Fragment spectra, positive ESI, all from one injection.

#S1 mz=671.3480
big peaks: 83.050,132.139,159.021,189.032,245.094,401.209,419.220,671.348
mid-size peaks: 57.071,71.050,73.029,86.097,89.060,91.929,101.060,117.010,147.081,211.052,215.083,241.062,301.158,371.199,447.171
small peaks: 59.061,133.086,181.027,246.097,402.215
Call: Fragments with one fitting formula: 132.139 C7H18NO+, 89.060 C4H9O2+, 86.097 C5H12N+, 73.029 C3H5O2+, 57.071 C4H9+. Ranked ion formulas (unconfirmed): C41H48N2NaO5+ (96% of fragment height). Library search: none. It comes off at 279 s.

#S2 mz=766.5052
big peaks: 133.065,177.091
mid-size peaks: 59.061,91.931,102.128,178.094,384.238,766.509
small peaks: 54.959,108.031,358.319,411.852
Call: Fragments with one fitting formula: 102.128 C6H16N+, 59.061 C2H7N2+. No confident formula. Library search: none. It comes off at 283 s.

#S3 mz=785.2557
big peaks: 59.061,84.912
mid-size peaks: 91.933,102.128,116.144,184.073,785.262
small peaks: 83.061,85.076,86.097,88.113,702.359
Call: Fragments with one fitting formula: 116.144 C7H18N+, 102.128 C6H16N+, 59.061 C2H7N2+. No confident formula. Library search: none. It comes off at 281 s.

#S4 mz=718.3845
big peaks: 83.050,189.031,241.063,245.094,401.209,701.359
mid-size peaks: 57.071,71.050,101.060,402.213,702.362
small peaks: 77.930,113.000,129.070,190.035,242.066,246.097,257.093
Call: Ion C35H62NO10P2+, likely [M+NH4]+ of C35H58O10P2; structure open. It comes off at 277 s.
Structure candidates for C35H58O10P2 [M+NH4]+, most likely first: 13% COP(=O)(OCC(CO)(CO)COP(=O)(OC)Oc1ccc(C(C)(C)C)cc1C(C)(C)C)Oc1ccc(C(C)(C)C)cc1C(C)(C)C (in silico); 87% none of these
Peak assignments: 701.359 C35H59O10P2+ (loss of NH3); 401.209 C20H34O6P+; 245.094 C11H18O4P+; 241.063 C11H14O4P+; 189.031 C7H10O4P+; 101.060 C5H9O2+; 83.050 C5H7O+; 71.050 C4H7O+; 57.071 C4H9+

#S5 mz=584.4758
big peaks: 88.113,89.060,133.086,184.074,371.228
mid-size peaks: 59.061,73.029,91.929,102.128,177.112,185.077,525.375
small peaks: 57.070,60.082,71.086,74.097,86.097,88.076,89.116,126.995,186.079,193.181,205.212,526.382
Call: Fragments with one fitting formula: 102.128 C6H16N+, 89.060 C4H9O2+, 88.113 C5H14N+, 73.029 C3H5O2+, 59.061 C2H7N2+. Commonly read as 89.060 (polyethylene glycol unit), though other structures fit. No confident formula. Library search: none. It comes off at 282 s.

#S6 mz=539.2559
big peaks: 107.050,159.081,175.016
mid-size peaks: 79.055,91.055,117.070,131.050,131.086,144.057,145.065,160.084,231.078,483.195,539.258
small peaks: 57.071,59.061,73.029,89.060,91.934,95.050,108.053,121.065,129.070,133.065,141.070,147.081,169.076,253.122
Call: Best ion formula, uncertain: C24H46KNaO7P+. This ion alone may not settle the call. It comes off at 277 s.
Peak assignments: 539.258 C24H46KNaO7P+ (precursor); 159.081 C11H11O+; 145.065 C10H9O+; 133.065 C9H9O+; 131.086 C10H11+; 131.050 C9H7O+; 129.070 C10H9+; 117.070 C9H9+; 107.050 C7H7O+; 95.050 C6H7O+; 91.055 C7H7+; 79.055 C6H7+

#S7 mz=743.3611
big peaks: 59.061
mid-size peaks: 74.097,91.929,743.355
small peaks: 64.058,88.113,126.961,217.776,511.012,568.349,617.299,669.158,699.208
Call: Fragments with one fitting formula: 74.097 C4H12N+, 59.061 C2H7N2+. No confident formula. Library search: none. It comes off at 281 s.

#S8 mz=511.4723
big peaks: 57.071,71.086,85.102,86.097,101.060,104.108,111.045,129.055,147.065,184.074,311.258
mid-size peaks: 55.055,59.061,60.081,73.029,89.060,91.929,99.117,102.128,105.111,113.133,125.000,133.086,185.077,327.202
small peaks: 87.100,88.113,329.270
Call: Fragments with one fitting formula: 113.133 C8H17+, 104.108 C5H14NO+, 102.128 C6H16N+, 99.117 C7H15+, 89.060 C4H9O2+, 86.097 C5H12N+, 85.102 C6H13+, 73.029 C3H5O2+, 71.086 C5H11+, 60.081 C3H10N+, 59.061 C2H7N2+, 57.071 C4H9+, 55.055 C4H7+. Commonly read as 104.108 (choline), 89.060 (polyethylene glycol unit), though other structures fit. No confident formula. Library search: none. It comes off at 281 s.

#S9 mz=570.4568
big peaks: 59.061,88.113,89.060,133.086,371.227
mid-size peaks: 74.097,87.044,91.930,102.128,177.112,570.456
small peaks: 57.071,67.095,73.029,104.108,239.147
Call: Best ion formula, uncertain: C29H64NO9+. This spectrum alone may not be enough to confirm it. It comes off at 282 s.
Peak assignments: 570.456 C29H64NO9+ (precursor); 371.227 C16H35O9+ (loss of C13H29N); 177.112 C8H17O4+; 133.086 C6H13O3+; 89.060 C4H9O2+; 87.044 C4H7O2+; 73.029 C3H5O2+; 57.071 C4H9+

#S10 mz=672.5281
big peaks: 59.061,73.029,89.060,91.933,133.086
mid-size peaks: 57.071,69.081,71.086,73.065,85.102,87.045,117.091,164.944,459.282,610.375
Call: Best ion formula, uncertain: C34H74NO11+. A better scan would help confirm this. It comes off at 283 s.
Structure candidates for C34H70O11 [M+NH4]+, most likely first: 25% CCCCCCCCCCCCCCOCCOCCOCCOCCOCCOCCOCCOCCOCCOCCO; 9% CCCCCCCCOCCOCCOCCOCCOCCOCCOCCOCCOCCOCCOCCCCCC; 66% none of these
Peak assignments: 459.282 C20H43O11+; 133.086 C6H13O3+; 117.091 C6H13O2+; 89.060 C4H9O2+; 87.045 C4H7O2+; 85.102 C6H13+; 73.065 C4H9O+; 73.029 C3H5O2+; 71.086 C5H11+; 57.071 C4H9+

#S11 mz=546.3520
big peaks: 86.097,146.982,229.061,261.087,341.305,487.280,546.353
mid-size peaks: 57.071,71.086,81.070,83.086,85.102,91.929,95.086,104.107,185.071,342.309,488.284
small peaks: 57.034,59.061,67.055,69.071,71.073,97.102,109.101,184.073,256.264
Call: Ion C26H54NNaO7P+, likely [M+Na]+ of C26H54NO7P; structure open. Class: Glycerophospholipids. It comes off at 280 s.
Peak assignments: 546.353 C26H54NNaO7P+ (precursor); 487.280 C23H45NaO7P+ (loss of C3H9N); 341.305 C21H41O3+; 261.087 C9H19NaO5P+; 256.264 C16H34NO+; 229.061 C8H15NaO4P+; 146.982 C2H5NaO4P+; 109.101 C8H13+; 104.107 C5H14NO+; 95.086 C7H11+; 86.097 C5H12N+; 85.102 C6H13+; 83.086 C6H11+; 81.070 C6H9+; 71.086 C5H11+; 57.071 C4H9+

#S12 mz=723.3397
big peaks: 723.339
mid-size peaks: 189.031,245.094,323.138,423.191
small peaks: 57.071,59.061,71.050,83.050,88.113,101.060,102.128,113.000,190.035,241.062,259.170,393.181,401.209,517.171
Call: Ion C35H58NaO10P2+, likely [M+Na]+ of C35H58O10P2; structure open. This ion alone may not settle the call. It comes off at 275 s.
Peak assignments: 723.339 C35H58NaO10P2+ (precursor); 517.171 C21H36NaO9P2+; 83.050 C5H7O+; 71.050 C4H7O+; 57.071 C4H9+

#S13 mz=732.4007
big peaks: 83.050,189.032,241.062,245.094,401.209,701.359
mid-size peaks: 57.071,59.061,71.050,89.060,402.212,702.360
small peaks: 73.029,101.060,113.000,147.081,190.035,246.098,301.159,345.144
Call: Neutral losses: CH5N to 701.359. Fragments with one fitting formula: 89.060 C4H9O2+, 59.061 C2H7N2+, 57.071 C4H9+. No confident formula. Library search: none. It comes off at 279 s.

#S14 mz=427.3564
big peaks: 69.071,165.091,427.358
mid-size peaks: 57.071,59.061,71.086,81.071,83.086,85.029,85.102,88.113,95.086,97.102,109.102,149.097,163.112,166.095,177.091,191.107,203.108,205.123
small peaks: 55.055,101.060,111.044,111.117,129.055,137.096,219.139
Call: [M+H]+ of C29H46O2; a weak lead is CC(C)=CCCC(C)=CCCC(C)CCCC1(C)CCc2c(C)c(O)c(C)c(C)c2O1 or something close to it. Class: Prenol lipids. It comes off at 278 s.
Structure candidates for C29H46O2 [M+H]+, most likely first: 42% CC(C)=CCCC(C)=CCCC(C)CCCC1(C)CCc2c(C)c(O)c(C)c(C)c2O1; 58% none of these
Peak assignments: 427.358 C29H47O2+ (precursor); 219.139 C14H19O2+; 205.123 C13H17O2+; 203.108 C13H15O2+; 191.107 C12H15O2+; 177.091 C11H13O2+; 165.091 C10H13O2+; 163.112 C11H15O+; 149.097 C10H13O+; 137.096 C9H13O+; 111.044 C6H7O2+; 109.102 C8H13+; 97.102 C7H13+; 95.086 C7H11+; 85.102 C6H13+; 85.029 C4H5O2+; 83.086 C6H11+; 81.071 C6H9+; 71.086 C5H11+; 69.071 C5H9+; 57.071 C4H9+; 55.055 C4H7+

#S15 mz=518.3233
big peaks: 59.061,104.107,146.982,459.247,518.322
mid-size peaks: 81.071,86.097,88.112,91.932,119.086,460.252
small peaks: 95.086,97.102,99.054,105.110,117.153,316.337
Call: Tentatively the lipid LPC 16:0 (C24H50NO7P, [M+Na]+). It comes off at 281 s.
Peak assignments: 518.322 C24H50NNaO7P+ (precursor); 459.247 C21H41NaO7P+ (loss of C3H9N); 146.982 C2H5NaO4P+; 119.086 C9H11+; 104.107 C5H14NO+; 95.086 C7H11+; 88.112 C5H14N+; 86.097 C5H12N+; 81.071 C6H9+

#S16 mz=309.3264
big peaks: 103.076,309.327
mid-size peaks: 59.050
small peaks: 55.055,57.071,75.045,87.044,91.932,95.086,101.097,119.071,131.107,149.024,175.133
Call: Fragments with one fitting formula: 87.044 C4H7O2+, 59.050 C3H7O+, 57.071 C4H9+. No confident formula. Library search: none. It comes off at 281 s.

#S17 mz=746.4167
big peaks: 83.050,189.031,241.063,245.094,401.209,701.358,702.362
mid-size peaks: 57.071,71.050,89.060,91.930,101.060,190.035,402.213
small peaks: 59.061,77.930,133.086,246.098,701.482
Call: Neutral losses: C2H7N to 701.358. Fragments with one fitting formula: 89.060 C4H9O2+, 57.071 C4H9+. No confident formula. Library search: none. It comes off at 278 s.

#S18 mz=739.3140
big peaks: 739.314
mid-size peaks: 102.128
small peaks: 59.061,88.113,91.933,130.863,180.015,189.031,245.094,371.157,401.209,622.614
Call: Best ion formula, uncertain: C35H58KO10P2+. This ion alone may not settle the call. It comes off at 276 s.

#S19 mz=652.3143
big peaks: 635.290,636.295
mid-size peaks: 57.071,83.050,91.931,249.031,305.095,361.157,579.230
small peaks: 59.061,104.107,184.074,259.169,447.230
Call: Neutral losses: NH3 to 635.290. Fragments with one fitting formula: 57.071 C4H9+. Ranked ion formulas (unconfirmed): C42H42N3O4+ (91% of fragment height). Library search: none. It comes off at 280 s.

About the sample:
Species: Homo sapiens
MS platform: Q-Exactive
Preparation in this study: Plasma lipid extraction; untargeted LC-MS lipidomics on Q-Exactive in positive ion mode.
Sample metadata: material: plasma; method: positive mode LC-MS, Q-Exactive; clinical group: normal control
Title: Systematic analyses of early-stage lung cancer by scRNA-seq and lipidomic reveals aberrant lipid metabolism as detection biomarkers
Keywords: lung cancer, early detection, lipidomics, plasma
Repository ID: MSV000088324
